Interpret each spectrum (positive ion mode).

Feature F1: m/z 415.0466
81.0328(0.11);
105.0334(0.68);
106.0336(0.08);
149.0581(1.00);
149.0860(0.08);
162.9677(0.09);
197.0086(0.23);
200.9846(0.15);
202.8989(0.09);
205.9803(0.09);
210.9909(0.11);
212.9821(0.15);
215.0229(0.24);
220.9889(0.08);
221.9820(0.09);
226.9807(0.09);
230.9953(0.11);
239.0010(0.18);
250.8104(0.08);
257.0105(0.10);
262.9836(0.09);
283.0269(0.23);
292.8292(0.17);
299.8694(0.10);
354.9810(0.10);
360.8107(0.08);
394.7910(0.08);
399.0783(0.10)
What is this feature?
Tentatively CCOC(=O)c1ccccc1S(=O)(=O)NC(=O)Nc1nc(Cl)cc(OC)n1 (C15H15ClN4O6S, [M+H]+). A better scan would help confirm this. It comes off at 811 s.
Peak assignments: 149.0581: C4H10ClN4+; 105.0334: C7H5O+; 81.0328: C5H5O+
Chance of each structure for C15H15ClN4O6S [M+H]+: CCOC(=O)c1ccccc1S(=O)(=O)NC(=O)Nc1nc(Cl)cc(OC)n1: 0.52; none of these: 0.48

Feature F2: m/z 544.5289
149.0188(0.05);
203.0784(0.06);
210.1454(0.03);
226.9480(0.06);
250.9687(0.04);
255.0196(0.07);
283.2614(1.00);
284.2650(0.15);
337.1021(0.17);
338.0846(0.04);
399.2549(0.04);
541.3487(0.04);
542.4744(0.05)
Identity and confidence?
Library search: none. Tentative formulas, best first: C33H70NO4+, score 0.14. It comes off at 779 s.

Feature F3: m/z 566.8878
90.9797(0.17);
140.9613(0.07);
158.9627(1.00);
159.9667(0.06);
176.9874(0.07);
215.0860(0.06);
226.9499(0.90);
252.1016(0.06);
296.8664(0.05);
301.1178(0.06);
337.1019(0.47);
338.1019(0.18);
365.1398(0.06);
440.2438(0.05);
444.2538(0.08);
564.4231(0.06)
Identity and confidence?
Likely salt cluster ion: C8O8F12Na5+. It comes off at 797 s.

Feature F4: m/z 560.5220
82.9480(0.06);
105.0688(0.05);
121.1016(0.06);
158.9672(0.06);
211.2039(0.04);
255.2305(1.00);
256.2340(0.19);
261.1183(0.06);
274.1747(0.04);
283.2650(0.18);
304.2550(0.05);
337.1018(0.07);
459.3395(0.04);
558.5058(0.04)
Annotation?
Likely formula C33H66O5 ([M+NH4]+, ion C33H70NO5+). A better scan would help confirm this. It comes off at 772 s.
Peak assignments: 255.2305: C16H31O2+; 121.1016: C9H13+; 105.0688: C8H9+

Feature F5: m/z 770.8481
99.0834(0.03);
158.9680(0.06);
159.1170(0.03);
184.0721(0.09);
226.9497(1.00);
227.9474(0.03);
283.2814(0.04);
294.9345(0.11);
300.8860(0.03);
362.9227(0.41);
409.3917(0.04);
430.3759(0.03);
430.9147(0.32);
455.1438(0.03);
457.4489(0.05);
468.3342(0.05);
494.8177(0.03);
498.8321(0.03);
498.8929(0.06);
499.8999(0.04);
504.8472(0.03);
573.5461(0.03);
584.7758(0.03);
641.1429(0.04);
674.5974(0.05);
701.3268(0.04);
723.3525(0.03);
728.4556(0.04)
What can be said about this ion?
Likely salt cluster ion: C11H7O18F6Na10+. A better scan would help confirm this. It comes off at 796 s.

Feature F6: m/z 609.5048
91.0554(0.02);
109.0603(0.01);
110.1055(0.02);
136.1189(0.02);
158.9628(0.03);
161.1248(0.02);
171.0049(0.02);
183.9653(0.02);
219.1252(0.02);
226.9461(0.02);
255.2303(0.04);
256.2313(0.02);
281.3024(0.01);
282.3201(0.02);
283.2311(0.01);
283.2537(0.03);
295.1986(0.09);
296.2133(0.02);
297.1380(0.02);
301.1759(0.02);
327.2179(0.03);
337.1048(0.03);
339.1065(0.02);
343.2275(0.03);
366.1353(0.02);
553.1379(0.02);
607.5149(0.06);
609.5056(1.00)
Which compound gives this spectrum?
Best ion formula, uncertain: C37H69O6+. A better scan would help confirm this. It comes off at 766 s.

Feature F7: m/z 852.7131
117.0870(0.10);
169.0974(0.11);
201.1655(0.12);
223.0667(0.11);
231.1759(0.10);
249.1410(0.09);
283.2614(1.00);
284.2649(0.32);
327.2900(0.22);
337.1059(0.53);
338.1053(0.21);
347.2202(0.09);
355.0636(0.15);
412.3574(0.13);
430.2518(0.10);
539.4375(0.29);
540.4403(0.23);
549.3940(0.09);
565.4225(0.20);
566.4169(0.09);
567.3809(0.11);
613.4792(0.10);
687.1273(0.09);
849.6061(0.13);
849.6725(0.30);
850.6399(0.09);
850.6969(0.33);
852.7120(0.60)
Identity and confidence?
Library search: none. No confident formula. It comes off at 773 s.

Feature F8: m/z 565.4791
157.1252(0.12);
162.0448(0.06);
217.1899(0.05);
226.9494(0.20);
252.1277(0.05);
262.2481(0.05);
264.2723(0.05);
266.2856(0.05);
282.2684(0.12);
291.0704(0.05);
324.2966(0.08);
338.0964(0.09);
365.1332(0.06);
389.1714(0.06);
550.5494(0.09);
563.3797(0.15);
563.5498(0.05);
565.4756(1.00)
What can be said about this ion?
Best ion formula, uncertain: C33H66NaO5+. This ion alone may not settle the call. It comes off at 766 s.

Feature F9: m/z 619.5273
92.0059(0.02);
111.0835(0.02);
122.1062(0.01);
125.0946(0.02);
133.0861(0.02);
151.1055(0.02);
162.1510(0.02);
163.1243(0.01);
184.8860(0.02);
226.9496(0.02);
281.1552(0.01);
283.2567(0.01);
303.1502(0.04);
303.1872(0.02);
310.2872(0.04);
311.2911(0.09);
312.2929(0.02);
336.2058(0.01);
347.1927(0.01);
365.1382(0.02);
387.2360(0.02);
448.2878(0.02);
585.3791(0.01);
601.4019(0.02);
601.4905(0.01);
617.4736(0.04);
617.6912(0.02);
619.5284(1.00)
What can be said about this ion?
Best ion formula, uncertain: C39H71O5+. A better scan would help confirm this. It comes off at 769 s.

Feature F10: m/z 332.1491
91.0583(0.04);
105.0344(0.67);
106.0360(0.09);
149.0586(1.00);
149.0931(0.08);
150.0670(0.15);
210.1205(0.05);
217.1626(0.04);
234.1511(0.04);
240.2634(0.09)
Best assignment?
[M+NH4]+ of C18H18O5, probably Diethylene glycol dibenzoate, O=C(OCCOCCOC(=O)c1ccccc1)c1ccccc1. A better scan would help confirm this. It comes off at 766 s.
Peak assignments: 150.0670: C9H10O2+•; 149.0586: C9H9O2+ (piece *CCOC(=O)c1ccccc1)
Chance of each structure for C18H18O5 [M+NH4]+: Diethylene glycol dibenzoate, O=C(OCCOCCOC(=O)c1ccccc1)c1ccccc1: 0.77; none of these: 0.23

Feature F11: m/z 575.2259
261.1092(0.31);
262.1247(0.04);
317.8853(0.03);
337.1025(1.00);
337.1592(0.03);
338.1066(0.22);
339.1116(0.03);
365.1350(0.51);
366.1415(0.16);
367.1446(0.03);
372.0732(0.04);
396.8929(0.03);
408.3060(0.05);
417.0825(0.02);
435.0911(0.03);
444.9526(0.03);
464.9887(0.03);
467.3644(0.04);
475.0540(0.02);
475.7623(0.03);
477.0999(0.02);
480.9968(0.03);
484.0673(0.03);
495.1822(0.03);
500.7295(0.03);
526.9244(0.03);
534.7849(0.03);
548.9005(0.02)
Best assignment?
Likely formula C31H36O9 ([M+Na]+, ion C31H36NaO9+). It comes off at 832 s.
Peak assignments: 366.1415: C20H23NaO5+•; 365.1350: C20H22NaO5+; 337.1025: C18H18NaO5+; 261.1092: C13H18NaO4+

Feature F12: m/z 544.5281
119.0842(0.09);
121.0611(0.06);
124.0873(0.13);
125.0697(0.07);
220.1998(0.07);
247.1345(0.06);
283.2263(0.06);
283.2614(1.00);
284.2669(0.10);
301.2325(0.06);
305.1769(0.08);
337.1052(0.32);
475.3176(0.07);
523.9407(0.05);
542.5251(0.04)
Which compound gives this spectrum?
Likely formula C33H66O4 ([M+NH4]+, ion C33H70NO4+). It comes off at 780 s.
Peak assignments: 283.2614: C18H35O2+; 283.2263: C17H31O3+; 119.0842: C9H11+

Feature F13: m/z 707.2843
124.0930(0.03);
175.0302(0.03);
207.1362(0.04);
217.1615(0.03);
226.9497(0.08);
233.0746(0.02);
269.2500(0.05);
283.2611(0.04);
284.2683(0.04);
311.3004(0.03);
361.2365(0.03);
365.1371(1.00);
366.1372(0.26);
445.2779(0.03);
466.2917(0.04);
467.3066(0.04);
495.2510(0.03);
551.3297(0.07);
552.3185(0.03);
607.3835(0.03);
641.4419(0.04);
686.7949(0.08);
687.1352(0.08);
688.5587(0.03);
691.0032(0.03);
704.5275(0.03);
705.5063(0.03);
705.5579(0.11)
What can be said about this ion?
Best ion formula, uncertain: C40H44NaO10+. A better scan would help confirm this. It comes off at 770 s.
Peak assignments: 365.1371: C22H21O5+

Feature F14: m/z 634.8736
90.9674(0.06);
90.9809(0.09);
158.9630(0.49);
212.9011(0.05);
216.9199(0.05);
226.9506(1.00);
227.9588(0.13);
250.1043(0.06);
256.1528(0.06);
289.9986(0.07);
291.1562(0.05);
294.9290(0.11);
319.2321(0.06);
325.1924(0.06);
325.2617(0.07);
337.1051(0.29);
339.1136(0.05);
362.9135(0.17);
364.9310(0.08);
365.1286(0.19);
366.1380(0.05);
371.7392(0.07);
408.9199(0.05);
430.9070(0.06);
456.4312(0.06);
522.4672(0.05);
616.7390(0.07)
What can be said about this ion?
Likely inorganic or metal-containing ion. A better scan would help confirm this. It comes off at 797 s.

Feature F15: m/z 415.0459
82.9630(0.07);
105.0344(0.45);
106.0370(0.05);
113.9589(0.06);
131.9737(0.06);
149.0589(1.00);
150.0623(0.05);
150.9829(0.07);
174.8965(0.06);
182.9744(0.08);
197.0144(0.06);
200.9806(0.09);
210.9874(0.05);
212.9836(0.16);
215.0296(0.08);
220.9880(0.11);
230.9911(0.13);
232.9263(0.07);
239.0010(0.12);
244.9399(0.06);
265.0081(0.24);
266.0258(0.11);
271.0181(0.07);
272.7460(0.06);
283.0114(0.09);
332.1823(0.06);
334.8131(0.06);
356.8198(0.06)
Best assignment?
Likely formula C15H15ClN4O6S ([M+H]+, ion C15H16ClN4O6S+). A better scan would help confirm this. It comes off at 814 s.
Peak assignments: 271.0181: C12H12ClO3S+; 265.0081: C13H10ClO2S+; 200.9806: C5H2ClN4O3+; 131.9737: C3H2NO3S+
Chance of each structure for C15H15ClN4O6S [M+H]+: CCOC(=O)c1ccccc1S(=O)(=O)NC(=O)Nc1nc(Cl)cc(OC)n1: 0.39; none of these: 0.61

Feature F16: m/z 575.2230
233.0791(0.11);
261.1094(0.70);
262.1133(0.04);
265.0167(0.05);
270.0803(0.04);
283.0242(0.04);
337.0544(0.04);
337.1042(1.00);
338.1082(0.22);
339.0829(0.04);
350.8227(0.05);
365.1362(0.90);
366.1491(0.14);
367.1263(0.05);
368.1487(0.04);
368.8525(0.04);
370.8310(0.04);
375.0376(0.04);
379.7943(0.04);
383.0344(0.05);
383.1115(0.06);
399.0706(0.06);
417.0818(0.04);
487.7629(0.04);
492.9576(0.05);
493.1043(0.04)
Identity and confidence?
Likely formula C31H36O9 ([M+Na]+, ion C31H36NaO9+). It comes off at 837 s.
Peak assignments: 399.0706: C20H15O9+; 383.1115: C21H19O7+; 383.0344: C17H12NaO9+; 339.0829: C17H16NaO6+; 337.1042: C18H18NaO5+; 261.1094: C13H18NaO4+; 233.0791: C13H13O4+

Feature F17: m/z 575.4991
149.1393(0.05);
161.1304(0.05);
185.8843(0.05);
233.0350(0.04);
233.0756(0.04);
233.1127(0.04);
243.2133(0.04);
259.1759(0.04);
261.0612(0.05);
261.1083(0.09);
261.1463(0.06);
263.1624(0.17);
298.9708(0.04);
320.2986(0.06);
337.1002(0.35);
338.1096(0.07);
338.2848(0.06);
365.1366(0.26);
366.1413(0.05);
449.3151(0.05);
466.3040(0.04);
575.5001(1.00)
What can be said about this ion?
Best ion formula, uncertain: C35H68NaO4+. This ion alone may not settle the call. It comes off at 779 s.

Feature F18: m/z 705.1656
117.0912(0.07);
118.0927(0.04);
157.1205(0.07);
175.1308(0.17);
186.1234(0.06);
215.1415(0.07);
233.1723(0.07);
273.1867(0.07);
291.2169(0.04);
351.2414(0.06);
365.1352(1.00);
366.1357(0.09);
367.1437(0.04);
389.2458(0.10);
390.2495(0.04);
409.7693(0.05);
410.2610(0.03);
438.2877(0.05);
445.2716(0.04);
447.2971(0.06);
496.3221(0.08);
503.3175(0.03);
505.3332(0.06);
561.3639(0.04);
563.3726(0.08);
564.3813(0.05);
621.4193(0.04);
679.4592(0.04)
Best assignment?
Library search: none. No confident formula. Fragments with one fitting formula: 117.0912 C6H13O2+. It comes off at 793 s.

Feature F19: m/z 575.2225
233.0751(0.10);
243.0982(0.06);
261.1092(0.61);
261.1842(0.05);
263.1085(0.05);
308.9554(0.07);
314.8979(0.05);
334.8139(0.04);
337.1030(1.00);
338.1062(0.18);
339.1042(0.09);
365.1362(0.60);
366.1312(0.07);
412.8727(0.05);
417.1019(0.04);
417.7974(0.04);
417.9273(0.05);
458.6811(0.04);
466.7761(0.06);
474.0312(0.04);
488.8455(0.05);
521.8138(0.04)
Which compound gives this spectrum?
Likely formula C31H36O9 ([M+Na]+, ion C31H36NaO9+). It comes off at 826 s.
Peak assignments: 339.1042: C14H20NaO8+; 337.1030: C18H18NaO5+; 263.1085: C9H20NaO7+; 261.1842: C17H25O2+; 261.1092: C13H18NaO4+; 243.0982: C13H16NaO3+

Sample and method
Organism or sample type: Homo sapiens
Mass spectrometer: maXis
Study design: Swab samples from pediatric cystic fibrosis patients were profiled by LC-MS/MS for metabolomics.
Clinical group: pediatric cystic fibrosis
Method: maXis LC-MS/MS
Project: Pediatric CF samples
MassIVE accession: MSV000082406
